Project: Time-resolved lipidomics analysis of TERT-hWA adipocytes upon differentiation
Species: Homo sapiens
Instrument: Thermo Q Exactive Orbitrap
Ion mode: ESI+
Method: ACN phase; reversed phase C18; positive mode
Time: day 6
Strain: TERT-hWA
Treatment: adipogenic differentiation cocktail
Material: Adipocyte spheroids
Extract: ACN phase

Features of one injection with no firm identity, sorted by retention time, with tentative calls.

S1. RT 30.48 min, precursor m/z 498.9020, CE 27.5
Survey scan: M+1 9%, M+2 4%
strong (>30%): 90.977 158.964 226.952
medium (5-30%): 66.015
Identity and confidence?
Reads as salt cluster ion (C7H3O10F6Na6+). Estimated probability 0.96.

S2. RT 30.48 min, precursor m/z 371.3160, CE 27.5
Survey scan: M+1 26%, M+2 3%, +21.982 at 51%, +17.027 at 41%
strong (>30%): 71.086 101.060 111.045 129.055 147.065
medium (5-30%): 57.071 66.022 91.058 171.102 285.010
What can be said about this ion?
Likely Di(2-ethylhexyl) adipate, CCCCC(CC)COC(=O)CCCCC(=O)OCC(CC)CCCC (C22H42O4, [M+H]+). Likely class: Fatty Acyls. Estimated probability 0.85.
Peaks: 57.071 C4H9+ (piece *CCCC); 71.086 C5H11+; 101.060 C5H9O2+; 111.045 C6H7O2+; 129.055 C6H9O3+; 147.065 C6H11O4+; 171.102 C9H15O3+
Chance of each structure for C22H42O4 [M+H]+: Di(2-ethylhexyl) adipate, CCCCC(CC)COC(=O)CCCCC(=O)OCC(CC)CCCC 0.85; none of these 0.15

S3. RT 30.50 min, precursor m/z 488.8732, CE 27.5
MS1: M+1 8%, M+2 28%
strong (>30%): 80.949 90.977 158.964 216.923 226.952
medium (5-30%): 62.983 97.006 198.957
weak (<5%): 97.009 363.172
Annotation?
Likely inorganic or metal-containing ion. Estimated probability 0.80.

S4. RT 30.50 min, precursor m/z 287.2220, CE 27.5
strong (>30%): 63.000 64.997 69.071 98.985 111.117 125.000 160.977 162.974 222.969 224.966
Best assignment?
C16H31O4+; most likely C16H30O4 as [M+H]+. No structure assigned. Some main peaks are unassigned, so the spectrum may be mixed. The spectrum may be mixed.

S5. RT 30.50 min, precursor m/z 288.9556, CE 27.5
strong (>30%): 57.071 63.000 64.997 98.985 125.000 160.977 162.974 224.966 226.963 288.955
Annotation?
No confident formula. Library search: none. The spectrum may be mixed.

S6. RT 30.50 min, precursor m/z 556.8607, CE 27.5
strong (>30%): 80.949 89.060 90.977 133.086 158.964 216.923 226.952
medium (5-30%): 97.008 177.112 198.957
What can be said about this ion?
Likely inorganic or metal-containing ion. Estimated probability 0.80.

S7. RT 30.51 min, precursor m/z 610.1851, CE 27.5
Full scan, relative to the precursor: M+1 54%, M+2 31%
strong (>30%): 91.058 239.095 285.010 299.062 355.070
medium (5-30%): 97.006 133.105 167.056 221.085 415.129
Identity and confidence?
Likely siloxane background ion. Estimated probability 0.95.

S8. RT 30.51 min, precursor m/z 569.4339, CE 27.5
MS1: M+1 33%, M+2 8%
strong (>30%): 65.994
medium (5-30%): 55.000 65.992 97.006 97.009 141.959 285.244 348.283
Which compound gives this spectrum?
The ion is C35H62KO3+. Another ion of the same compound would help confirm this. Some main peaks are unassigned, so the spectrum may be mixed.
